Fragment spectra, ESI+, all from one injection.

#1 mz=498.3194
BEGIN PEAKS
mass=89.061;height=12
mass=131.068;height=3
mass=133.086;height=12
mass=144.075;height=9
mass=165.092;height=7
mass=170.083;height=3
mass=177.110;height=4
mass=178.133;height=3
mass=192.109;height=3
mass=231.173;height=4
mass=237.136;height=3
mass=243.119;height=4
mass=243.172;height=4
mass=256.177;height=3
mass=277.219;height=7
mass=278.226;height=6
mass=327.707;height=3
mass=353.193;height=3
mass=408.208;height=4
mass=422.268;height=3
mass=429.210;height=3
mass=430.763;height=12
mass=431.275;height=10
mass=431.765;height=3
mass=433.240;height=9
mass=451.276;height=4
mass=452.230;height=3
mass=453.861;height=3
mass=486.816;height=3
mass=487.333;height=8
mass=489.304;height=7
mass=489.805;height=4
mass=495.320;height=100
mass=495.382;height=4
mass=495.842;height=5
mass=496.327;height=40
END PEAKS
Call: Low-mass fragments fit 144.075 C5H10N3O2+, 89.061 C4H9O2+. Observed at 12.6 min.

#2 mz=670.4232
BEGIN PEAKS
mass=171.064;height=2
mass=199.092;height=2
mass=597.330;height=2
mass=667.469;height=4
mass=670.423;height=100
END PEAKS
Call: Composition C28H64NO16+; not identified further. Another ion of the same compound would help confirm this. Observed at 13.3 min.

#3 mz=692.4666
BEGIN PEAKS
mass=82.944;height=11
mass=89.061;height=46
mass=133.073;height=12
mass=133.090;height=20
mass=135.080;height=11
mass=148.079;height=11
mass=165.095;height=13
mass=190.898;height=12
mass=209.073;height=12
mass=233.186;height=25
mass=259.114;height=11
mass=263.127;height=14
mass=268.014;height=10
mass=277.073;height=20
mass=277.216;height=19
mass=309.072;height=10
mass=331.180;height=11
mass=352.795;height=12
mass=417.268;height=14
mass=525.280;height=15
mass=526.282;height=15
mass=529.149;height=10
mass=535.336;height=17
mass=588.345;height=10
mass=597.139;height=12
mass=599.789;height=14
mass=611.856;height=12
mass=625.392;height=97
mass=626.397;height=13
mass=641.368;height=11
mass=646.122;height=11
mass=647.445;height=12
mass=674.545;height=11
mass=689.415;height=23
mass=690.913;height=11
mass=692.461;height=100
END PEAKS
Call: Neutral losses: CH3NO to 647.445. Low-mass fragments fit 89.061 C4H9O2+. Observed at 13.3 min.

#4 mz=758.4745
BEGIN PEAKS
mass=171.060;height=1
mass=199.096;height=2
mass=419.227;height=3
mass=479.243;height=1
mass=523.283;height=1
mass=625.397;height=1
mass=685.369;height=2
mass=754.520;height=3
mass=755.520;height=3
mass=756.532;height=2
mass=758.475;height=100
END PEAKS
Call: Composition C32H72NO18+; not identified further. Another ion of the same compound would help confirm this. Observed at 14.1 min.

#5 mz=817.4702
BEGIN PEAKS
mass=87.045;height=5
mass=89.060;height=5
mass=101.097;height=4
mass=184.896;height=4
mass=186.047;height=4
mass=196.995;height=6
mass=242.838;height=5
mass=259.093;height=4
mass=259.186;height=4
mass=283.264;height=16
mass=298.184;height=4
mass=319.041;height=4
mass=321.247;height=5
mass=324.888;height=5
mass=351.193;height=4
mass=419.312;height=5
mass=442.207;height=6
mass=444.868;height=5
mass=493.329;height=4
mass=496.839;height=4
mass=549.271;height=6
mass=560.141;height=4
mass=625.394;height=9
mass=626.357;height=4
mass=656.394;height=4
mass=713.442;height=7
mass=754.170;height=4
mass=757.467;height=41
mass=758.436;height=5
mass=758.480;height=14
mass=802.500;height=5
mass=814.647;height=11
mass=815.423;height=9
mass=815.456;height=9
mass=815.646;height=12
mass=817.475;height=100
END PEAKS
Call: Composition C40H74KO14+; not identified further. Another ion of the same compound would help confirm this. Observed at 14.1 min.

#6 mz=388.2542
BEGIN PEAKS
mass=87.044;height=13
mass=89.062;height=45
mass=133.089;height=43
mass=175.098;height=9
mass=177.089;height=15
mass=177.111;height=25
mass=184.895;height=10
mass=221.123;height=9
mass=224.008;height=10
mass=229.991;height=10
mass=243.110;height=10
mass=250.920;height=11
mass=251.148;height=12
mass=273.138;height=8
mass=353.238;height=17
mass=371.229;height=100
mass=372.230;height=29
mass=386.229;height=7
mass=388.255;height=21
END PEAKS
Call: Ion formula probably C16H38NO9+. A better scan would help confirm this. Observed at 14.5 min.
Assigned peaks: 388.255 C16H38NO9+ (precursor); 371.229 C16H35O9+ (loss of NH3); 177.089 C11H13O2+; 87.044 C4H7O2+

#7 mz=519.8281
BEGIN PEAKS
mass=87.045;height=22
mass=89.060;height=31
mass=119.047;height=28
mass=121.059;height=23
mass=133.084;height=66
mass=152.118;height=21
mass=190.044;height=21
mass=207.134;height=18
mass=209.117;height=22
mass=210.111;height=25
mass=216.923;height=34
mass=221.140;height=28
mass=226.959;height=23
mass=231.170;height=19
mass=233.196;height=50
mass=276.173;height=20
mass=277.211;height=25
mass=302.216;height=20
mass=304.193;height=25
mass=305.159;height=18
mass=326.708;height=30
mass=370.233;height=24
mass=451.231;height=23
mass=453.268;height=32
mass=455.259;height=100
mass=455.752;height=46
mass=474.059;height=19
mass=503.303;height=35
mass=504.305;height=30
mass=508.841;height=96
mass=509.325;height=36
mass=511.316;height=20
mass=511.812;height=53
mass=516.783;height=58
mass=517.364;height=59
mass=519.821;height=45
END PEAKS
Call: Low-mass fragments fit 89.060 C4H9O2+, 87.045 C4H7O2+. Observed at 14.5 min.

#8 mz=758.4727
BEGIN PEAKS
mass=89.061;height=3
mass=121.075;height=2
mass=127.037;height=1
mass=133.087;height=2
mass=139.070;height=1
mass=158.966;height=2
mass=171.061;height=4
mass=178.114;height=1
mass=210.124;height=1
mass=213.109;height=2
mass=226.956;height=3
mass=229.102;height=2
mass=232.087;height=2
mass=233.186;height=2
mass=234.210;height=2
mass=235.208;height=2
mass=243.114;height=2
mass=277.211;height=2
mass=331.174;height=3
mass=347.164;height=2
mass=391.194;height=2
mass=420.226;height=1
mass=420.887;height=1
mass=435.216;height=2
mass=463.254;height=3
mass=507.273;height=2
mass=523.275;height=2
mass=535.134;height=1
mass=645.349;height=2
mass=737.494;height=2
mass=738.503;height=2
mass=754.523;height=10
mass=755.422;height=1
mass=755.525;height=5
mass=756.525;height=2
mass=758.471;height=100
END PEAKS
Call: Composition C32H72NO18+; not identified further. Another ion of the same compound would help confirm this. Observed at 14.6 min.

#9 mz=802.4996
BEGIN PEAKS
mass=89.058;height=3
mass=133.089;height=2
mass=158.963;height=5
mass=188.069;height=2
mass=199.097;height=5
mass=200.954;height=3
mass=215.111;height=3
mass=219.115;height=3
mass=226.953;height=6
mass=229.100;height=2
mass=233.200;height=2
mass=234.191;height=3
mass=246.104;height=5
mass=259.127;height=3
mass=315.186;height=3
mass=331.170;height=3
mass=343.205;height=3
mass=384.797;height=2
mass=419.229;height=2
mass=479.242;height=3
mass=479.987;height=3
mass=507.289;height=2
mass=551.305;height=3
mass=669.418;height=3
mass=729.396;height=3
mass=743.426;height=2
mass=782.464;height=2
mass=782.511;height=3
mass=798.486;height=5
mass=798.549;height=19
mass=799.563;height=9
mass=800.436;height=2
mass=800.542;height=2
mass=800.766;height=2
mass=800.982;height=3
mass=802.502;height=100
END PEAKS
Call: Neutral losses: C3H9N to 743.426. Low-mass fragments fit 89.058 C4H9O2+. Observed at 14.6 min.

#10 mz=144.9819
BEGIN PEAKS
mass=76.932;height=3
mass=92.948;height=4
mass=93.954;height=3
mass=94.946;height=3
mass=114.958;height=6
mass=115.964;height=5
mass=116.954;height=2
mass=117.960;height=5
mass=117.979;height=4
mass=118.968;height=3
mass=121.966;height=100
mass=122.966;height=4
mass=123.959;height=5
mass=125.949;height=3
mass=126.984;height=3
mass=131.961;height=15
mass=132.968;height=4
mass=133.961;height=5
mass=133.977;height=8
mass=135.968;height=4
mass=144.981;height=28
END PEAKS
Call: Likely inorganic or metal-containing ion. Observed at 14.7 min.

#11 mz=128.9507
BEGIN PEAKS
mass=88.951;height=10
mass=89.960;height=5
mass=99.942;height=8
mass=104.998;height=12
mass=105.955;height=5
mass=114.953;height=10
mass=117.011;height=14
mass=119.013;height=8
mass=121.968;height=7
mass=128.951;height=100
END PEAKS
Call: Ion formula probably C2H3Cl2O2+. A better scan would help confirm this. Observed at 14.9 min.

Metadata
Sample origin: Citrus sinensis
Instrument: maXis 4G
Material: leaf
Extract: ethanol (100%)
Data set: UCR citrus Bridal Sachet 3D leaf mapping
